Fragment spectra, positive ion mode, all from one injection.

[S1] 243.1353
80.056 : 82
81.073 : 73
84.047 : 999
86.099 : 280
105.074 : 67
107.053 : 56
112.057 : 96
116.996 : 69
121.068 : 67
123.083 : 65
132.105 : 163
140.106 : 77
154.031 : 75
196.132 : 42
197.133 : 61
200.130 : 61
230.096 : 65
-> Ion formula C11H19N2O4+; adduct and structure open. This scan alone may not settle the call. Much of the strong signal is not assigned to this ion. Observed at 2.5 min.

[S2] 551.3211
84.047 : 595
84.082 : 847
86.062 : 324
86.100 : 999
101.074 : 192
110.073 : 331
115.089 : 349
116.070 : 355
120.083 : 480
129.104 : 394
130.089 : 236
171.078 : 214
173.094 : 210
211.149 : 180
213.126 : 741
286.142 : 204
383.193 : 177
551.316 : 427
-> Low-mass fragments fit 116.070 C5H10NO2+, 86.062 C4H8NO+, 84.082 C5H10N+. Possible markers: 84.082 (lysine or pipecolate immonium). Observed at 2.4 min.

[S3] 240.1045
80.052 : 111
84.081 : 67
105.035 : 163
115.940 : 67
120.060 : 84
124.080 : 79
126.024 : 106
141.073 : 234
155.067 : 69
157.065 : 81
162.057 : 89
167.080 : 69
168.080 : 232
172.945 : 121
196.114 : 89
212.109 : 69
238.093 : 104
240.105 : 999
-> Precursor loses CO to 212.109, CO2 to 196.114, C6H6 to 162.057. Low-mass fragments fit 84.081 C5H10N+. Possible markers: 84.081 (lysine or pipecolate immonium). Tentative formulas, best first: C12H18NO2S+, score 0.17. Observed at 1.3 min.

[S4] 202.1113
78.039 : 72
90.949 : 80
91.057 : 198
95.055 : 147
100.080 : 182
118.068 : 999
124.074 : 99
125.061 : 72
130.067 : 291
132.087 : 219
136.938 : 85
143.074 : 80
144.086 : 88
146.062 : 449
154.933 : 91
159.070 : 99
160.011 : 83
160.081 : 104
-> Not annotated. Observed at 1.4 min.

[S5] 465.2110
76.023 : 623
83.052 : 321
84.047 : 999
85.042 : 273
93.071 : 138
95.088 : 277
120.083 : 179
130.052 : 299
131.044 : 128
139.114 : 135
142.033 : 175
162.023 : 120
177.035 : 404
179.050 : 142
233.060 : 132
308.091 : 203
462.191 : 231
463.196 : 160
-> Tentative composition C19H34N3O8S+. What was isolated is the M+1 isotope of that ion. Observed at 2.5 min.

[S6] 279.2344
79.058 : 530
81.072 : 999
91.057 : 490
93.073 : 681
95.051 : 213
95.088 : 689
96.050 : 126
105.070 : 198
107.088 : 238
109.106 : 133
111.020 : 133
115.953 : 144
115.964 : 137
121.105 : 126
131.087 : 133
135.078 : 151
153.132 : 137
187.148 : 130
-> Ion formula C18H31O2+; adduct and structure open. This scan alone may not settle the call. Much of the strong signal is not assigned to this ion. Observed at 3.6 min.

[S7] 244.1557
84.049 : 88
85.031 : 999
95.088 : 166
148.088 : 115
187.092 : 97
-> Tentative composition C12H22NO4+. This scan alone may not settle the call. Much of the strong signal is not assigned to this ion. Observed at 2.4 min.

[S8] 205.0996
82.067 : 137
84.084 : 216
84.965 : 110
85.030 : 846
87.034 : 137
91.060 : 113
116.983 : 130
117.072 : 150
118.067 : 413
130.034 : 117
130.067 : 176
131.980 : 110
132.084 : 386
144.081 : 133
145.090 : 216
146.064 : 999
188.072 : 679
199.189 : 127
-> Tentative composition C11H13N2O2+. This scan alone may not settle the call. Much of the strong signal is not assigned to this ion. Observed at 2.3 min.

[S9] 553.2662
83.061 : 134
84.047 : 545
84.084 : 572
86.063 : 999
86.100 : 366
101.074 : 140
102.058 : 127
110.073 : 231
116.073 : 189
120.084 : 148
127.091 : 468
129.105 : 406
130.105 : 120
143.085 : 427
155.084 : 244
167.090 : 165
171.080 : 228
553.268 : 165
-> Low-mass fragments fit 83.061 C4H7N2+. Observed at 2.3 min.

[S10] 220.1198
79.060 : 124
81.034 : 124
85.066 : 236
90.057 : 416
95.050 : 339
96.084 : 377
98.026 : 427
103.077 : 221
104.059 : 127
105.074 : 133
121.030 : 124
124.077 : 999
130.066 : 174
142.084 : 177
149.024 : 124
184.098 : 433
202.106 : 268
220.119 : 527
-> [M+H]+ of C9H17NO5; best candidate, uncertain: pantothenic acid, CC(C)(CO)C(O)C(=O)NCCC(=O)O. Observed at 1.2 min.
Possible structures for C9H17NO5 [M+H]+ (probability): pantothenic acid, CC(C)(CO)C(O)C(=O)NCCC(=O)O: 58%; none of these: 42%
Peaks: 81.034 C5H5O+; 85.066 C5H9O+; 95.050 C6H7O+; 103.077 C5H11O2+; 121.030 C7H5O2+; 124.077 C7H10NO+; 130.066 C9H8N+; 184.098 C9H14NO3+; 202.106 C9H16NO4+; 220.119 C9H18NO5+ (precursor)

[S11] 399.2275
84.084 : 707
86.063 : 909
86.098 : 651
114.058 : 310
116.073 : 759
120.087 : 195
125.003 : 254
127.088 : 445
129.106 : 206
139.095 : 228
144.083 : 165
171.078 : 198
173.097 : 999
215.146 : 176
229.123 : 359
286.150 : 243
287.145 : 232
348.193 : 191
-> Low-mass fragments fit 127.088 C6H11N2O+, 86.098 C5H12N+. Possible markers: 86.098 (leucine or isoleucine immonium). Observed at 2.4 min.

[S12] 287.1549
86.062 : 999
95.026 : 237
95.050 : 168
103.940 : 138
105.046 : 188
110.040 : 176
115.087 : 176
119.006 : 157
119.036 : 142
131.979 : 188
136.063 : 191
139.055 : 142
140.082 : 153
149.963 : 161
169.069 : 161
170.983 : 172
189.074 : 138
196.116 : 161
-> Low-mass fragments fit 115.087 C5H11N2O+. Observed at 1.4 min.

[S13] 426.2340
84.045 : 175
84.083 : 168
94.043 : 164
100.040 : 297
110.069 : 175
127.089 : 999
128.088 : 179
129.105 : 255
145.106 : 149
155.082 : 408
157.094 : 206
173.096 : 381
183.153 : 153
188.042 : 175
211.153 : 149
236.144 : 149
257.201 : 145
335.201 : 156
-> Low-mass fragments fit 100.040 C4H6NO2+, 84.045 C4H6NO+. Possible markers: 84.045 (glutamate or glutamine fragment). Observed at 2.4 min.

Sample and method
Organism or sample type: Mus musculus
Mass spectrometer: maXis
Health: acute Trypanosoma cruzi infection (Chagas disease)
Material: heart tissue
Project: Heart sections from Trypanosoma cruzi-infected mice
